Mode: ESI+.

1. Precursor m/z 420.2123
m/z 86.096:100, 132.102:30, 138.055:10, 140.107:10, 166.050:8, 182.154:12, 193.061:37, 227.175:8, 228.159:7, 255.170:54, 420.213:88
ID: Tentative composition C21H30N3O6+. Confidence 0.51. RT = 190 s.
Fragment ions: m/z 420.213 precursor; m/z 255.170 C13H23N2O3+; m/z 228.159 C12H22NO3+; m/z 227.175 C12H23N2O2+; m/z 193.061 C9H9N2O3+; m/z 182.154 C11H20NO+; m/z 166.050 C8H8NO3+; m/z 140.107 C8H14NO+; m/z 138.055 C7H8NO2+; m/z 132.102 C6H14NO2+; m/z 86.096 C5H12N+

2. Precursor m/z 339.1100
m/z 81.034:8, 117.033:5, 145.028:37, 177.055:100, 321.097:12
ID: [M+H-H2O]+ of C16H20O9; a weak lead is HY-N2723, COc1cc(C=CC(=O)OCC2OC(O)C(O)C(O)C2O)ccc1O or something close to it. Class: Cinnamic acids and derivatives. Confidence 0.51. RT = 190 s.
Fragment ions: m/z 321.097 C16H17O7+ loss of H2O; m/z 177.055 C10H9O3+; m/z 145.028 C9H5O2+; m/z 117.033 C8H5O+; m/z 81.034 C5H5O+
Chance of each structure for C16H20O9 [M+H-H2O]+: HY-N2723, COc1cc(C=CC(=O)OCC2OC(O)C(O)C(O)C2O)ccc1O 0.19; Feruloyl Hexoside, COc1cc(C=CC(=O)OC2OC(CO)C(O)C(O)C2O)ccc1O 0.14; something else 0.67

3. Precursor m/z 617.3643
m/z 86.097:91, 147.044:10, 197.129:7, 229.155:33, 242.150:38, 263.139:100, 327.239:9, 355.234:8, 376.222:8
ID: C31H49N6O7+; most likely C31H48N6O7 as [M+H]+. No structure assigned. This scan alone may not settle the call. Confidence 0.86. RT = 192 s.
Fragment ions: m/z 376.222 C20H30N3O4+; m/z 355.234 C17H31N4O4+; m/z 327.239 C16H31N4O3+; m/z 263.139 C14H19N2O3+; m/z 242.150 C11H20N3O3+; m/z 229.155 C11H21N2O3+; m/z 197.129 C10H17N2O2+; m/z 147.044 C9H7O2+; m/z 86.097 C5H12N+

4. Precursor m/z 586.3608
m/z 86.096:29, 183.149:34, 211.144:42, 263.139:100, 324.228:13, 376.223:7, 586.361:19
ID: [M+H]+ of C31H47N5O6; a weak lead is CC(C)CC(N)C(=O)N1CCCC1C(=O)NC(CC(C)C)C(=O)N1CCCC1C(=O)NC(Cc1ccccc1)C(=O)O or something close to it. Confidence 0.52. RT = 192 s.
Fragment ions: m/z 586.361 precursor; m/z 376.223 C20H30N3O4+; m/z 324.228 C17H30N3O3+; m/z 263.139 C14H19N2O3+; m/z 211.144 C11H19N2O2+; m/z 183.149 C10H19N2O+; m/z 86.096 C5H12N+
Chance of each structure for C31H47N5O6 [M+H]+: CC(C)CC(N)C(=O)N1CCCC1C(=O)NC(CC(C)C)C(=O)N1CCCC1C(=O)NC(Cc1ccccc1)C(=O)O 0.34; something else 0.66

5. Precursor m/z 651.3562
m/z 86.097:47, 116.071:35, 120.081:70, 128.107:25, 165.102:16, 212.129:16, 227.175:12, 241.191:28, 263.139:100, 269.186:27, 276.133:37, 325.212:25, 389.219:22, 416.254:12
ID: Tentative composition C32H51N4O10+. This scan alone may not settle the call. Confidence 0.62. RT = 194 s.
Fragment ions: m/z 416.254 C23H34N3O4+; m/z 325.212 C17H29N2O4+; m/z 276.133 C14H18N3O3+; m/z 269.186 C14H25N2O3+; m/z 263.139 C14H19N2O3+; m/z 241.191 C13H25N2O2+; m/z 227.175 C12H23N2O2+; m/z 212.129 C11H18NO3+; m/z 165.102 C9H13N2O+; m/z 128.107 C7H14NO+; m/z 120.081 C8H10N+; m/z 116.071 C5H10NO2+; m/z 86.097 C5H12N+

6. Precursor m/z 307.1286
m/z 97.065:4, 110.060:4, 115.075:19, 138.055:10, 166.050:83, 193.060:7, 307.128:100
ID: Tentative composition C15H19N2O5+. Another ion of the same compound would help confirm this. Confidence 0.70. RT = 197 s.
Fragment ions: m/z 307.128 precursor; m/z 193.060 C9H9N2O3+; m/z 166.050 C8H8NO3+; m/z 138.055 C7H8NO2+; m/z 115.075 C6H11O2+; m/z 110.060 C6H8NO+; m/z 97.065 C6H9O+

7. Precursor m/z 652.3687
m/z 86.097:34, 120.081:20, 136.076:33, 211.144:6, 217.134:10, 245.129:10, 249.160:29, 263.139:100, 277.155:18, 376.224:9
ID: C35H50N5O7+; most likely C35H49N5O7 as [M+H]+. No structure assigned. Confidence 0.88. RT = 200 s.
Fragment ions: m/z 277.155 C15H21N2O3+; m/z 263.139 C14H19N2O3+; m/z 249.160 C14H21N2O2+; m/z 245.129 C14H17N2O2+; m/z 217.134 C13H17N2O+; m/z 211.144 C11H19N2O2+; m/z 136.076 C8H10NO+; m/z 120.081 C8H10N+; m/z 86.097 C5H12N+
Chance of each structure for C35H49N5O7 [M+H]+: CC(C)CC(NC(=O)C(N)Cc1ccc(O)cc1)C(=O)NC(CC(C)C)C(=O)N1CCCC1C(=O)NC(Cc1ccccc1)C(=O)O (in silico) 0.05; CCC(C)C(NC(=O)C(N)Cc1ccc(O)cc1)C(=O)NC(CC(C)C)C(=O)N1CCCC1C(=O)NC(Cc1ccccc1)C(=O)O (in silico) 0.04; CCC(C)C(NC(=O)C(N)Cc1ccc(O)cc1)C(=O)NC(C(=O)N1CCCC1C(=O)NC(Cc1ccccc1)C(=O)O)C(C)CC (in silico) 0.03; something else 0.88

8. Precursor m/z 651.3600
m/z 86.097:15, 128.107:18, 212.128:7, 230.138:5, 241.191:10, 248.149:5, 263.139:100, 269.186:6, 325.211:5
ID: Tentative composition C32H51N4O10+. Confidence 0.69. RT = 203 s.
Fragment ions: m/z 325.211 C17H29N2O4+; m/z 269.186 C14H25N2O3+; m/z 263.139 C14H19N2O3+; m/z 248.149 C11H22NO5+; m/z 241.191 C13H25N2O2+; m/z 212.128 C11H18NO3+; m/z 128.107 C7H14NO+; m/z 86.097 C5H12N+

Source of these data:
Organism: Zea mays
Instrument: Q-Exactive
Preparation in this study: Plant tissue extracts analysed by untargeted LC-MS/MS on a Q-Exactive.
This injection: treatment: uninoculated control; material: seed; time: time point T2
Dataset: Corn Time Laps II
Tags: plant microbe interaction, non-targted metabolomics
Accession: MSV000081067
